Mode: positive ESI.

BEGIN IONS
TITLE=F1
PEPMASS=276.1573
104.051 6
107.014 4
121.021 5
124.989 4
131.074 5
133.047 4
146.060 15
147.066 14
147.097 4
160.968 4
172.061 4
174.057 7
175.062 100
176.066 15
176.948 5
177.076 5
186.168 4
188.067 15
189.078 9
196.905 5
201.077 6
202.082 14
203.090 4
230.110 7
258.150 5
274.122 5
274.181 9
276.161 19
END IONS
Likely formula C16H21NO3 ([M+H]+, ion C16H22NO3+). Elutes at 505 s.

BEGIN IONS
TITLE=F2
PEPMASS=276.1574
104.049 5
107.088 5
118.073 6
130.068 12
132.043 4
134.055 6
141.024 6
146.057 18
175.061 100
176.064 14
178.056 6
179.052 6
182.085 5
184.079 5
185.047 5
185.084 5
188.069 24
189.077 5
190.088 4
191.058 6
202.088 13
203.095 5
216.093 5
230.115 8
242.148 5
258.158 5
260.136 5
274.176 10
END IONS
Ion formula probably C16H22NO3+. Much of the strong signal is not assigned to this ion. Elutes at 509 s.

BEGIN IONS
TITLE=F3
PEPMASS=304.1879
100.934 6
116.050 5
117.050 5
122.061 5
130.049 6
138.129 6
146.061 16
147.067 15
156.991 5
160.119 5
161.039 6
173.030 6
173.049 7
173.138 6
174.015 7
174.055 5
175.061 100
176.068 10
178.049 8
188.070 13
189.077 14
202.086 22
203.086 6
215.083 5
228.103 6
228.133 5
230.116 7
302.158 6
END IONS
Ion formula probably C18H26NO3+. Elutes at 499 s.

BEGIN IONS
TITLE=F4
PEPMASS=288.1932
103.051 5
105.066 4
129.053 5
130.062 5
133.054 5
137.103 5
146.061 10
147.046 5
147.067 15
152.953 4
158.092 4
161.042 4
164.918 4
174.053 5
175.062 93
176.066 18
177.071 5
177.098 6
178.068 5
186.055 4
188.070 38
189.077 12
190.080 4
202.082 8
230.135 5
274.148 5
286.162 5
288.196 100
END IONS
Ion formula probably C18H26NO2+. Class: Quinolines and derivatives. Elutes at 505 s.
Fragment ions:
- m/z 288.196 precursor
- m/z 146.061 C9H8NO+ loss of C9H18O

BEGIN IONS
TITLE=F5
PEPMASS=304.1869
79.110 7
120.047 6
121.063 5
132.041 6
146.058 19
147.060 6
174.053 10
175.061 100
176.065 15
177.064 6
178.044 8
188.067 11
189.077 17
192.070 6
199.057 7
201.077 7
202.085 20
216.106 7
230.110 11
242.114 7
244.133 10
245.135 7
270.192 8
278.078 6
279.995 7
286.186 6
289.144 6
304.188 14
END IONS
Ion formula probably C18H26NO3+. A better scan would help confirm this. Elutes at 508 s.

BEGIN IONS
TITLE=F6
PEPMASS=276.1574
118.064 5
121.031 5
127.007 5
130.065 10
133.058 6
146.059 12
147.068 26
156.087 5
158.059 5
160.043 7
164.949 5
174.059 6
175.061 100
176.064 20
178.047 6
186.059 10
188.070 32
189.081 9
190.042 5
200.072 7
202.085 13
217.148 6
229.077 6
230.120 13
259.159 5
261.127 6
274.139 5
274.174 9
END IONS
Ion formula probably C16H22NO3+. Much of the strong signal is not assigned to this ion. Elutes at 507 s.

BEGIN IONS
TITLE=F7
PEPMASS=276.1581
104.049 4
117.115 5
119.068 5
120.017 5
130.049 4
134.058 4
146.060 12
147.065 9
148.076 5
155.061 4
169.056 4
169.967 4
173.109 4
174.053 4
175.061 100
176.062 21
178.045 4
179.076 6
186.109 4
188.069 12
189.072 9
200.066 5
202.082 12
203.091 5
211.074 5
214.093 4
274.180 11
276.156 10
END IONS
Ion formula probably C16H22NO3+. A better scan would help confirm this. Much of the strong signal is not assigned to this ion. Elutes at 499 s.

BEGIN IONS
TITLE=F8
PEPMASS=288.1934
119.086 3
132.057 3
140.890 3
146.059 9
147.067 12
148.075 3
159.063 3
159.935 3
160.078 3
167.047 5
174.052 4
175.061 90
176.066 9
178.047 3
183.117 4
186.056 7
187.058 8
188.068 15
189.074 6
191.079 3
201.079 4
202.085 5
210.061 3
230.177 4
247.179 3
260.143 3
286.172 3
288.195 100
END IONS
Ion formula probably C18H26NO2+. Elutes at 503 s.

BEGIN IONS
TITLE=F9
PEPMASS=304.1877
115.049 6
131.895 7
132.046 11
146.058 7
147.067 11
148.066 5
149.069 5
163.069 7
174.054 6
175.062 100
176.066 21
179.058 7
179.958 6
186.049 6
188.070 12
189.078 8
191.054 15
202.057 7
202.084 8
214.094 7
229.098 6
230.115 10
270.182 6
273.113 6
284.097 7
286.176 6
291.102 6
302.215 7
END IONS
Ion formula probably C18H26NO3+. Elutes at 511 s.
Fragment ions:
- m/z 147.067 C9H9NO+•

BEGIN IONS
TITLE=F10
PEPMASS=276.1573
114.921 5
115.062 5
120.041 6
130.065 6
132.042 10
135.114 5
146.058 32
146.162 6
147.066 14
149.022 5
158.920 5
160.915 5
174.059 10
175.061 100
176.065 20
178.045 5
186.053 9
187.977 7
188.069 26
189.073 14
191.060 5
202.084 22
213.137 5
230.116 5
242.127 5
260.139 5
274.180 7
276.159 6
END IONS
Ion formula probably C16H22NO3+. Much of the strong signal is not assigned to this ion. Elutes at 512 s.

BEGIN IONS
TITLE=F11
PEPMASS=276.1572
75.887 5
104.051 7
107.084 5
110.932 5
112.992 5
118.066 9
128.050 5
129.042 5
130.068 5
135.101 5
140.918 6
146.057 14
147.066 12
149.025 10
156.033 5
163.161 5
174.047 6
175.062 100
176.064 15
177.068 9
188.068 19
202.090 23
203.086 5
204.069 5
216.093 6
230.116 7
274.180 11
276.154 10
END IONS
Ion formula probably C16H22NO3+. A better scan would help confirm this. Elutes at 502 s.
Fragment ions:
- m/z 135.101 C6H15O3+ loss of C10H7N
- m/z 128.050 C9H6N+ loss of C7H16O3

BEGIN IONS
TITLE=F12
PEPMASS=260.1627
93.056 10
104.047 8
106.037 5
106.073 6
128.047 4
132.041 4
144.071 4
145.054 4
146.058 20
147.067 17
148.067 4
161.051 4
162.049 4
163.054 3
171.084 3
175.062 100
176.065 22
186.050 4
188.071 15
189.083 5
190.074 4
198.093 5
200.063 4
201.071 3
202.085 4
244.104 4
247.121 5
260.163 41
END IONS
Ion formula probably C16H22NO2+. Elutes at 509 s.

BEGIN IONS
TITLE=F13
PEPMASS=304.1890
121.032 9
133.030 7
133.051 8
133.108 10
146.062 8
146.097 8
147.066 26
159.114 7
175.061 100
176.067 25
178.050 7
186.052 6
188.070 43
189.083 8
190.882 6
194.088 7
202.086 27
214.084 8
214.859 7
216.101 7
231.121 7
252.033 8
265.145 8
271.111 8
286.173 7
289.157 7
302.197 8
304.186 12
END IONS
Ion formula probably C18H26NO3+. Much of the strong signal is not assigned to this ion. Elutes at 506 s.

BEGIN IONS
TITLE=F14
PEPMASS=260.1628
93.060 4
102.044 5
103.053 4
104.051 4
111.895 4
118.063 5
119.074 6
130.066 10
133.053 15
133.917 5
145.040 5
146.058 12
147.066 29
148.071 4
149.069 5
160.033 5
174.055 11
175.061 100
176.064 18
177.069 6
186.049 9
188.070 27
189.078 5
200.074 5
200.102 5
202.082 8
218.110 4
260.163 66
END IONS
Ion formula probably C16H22NO2+. Much of the strong signal is not assigned to this ion. Elutes at 506 s.

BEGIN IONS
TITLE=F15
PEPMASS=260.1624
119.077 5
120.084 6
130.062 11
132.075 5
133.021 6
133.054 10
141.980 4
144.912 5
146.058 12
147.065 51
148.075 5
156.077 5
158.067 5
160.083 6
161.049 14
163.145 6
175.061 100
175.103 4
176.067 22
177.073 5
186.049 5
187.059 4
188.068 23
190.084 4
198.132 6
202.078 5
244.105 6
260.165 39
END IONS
Ion formula probably C16H22NO2+. Much of the strong signal is not assigned to this ion. Elutes at 505 s.

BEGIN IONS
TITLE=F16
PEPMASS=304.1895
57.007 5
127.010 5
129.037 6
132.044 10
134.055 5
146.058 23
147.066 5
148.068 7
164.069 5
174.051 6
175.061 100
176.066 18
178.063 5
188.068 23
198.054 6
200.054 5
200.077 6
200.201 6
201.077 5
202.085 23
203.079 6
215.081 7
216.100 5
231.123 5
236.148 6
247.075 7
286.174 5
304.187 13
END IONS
Ion formula probably C18H26NO3+. Much of the strong signal is not assigned to this ion. Elutes at 509 s.

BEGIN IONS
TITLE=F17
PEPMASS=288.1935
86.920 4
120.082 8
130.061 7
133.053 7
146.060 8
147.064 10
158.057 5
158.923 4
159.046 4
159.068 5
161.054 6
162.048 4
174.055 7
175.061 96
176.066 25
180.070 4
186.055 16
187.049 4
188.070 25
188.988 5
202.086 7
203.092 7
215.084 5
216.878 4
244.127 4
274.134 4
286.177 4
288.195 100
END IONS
Ion formula probably C18H26NO2+. Elutes at 512 s.

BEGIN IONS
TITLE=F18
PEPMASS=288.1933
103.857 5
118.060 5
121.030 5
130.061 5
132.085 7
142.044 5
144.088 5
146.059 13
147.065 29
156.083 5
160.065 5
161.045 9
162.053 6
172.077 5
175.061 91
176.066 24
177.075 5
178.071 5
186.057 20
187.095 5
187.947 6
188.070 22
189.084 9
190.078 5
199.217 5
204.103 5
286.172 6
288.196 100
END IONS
Ion formula probably C18H26NO2+. Elutes at 513 s.

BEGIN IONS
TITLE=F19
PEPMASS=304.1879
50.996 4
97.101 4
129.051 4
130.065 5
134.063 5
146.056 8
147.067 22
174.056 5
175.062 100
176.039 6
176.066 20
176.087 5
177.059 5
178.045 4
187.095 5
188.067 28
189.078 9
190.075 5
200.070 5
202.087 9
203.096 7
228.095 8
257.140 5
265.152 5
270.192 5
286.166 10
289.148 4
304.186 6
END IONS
Ion formula probably C18H26NO3+. Elutes at 502 s.

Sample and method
Organism listed for the study: Bacteria
Mass spectrometer: maXis
Sample: material: bacterial culture; method: maXis LC-MS/MS; medium: ISP2; health: cystic fibrosis
Dataset: CF sputum bacterial isolates
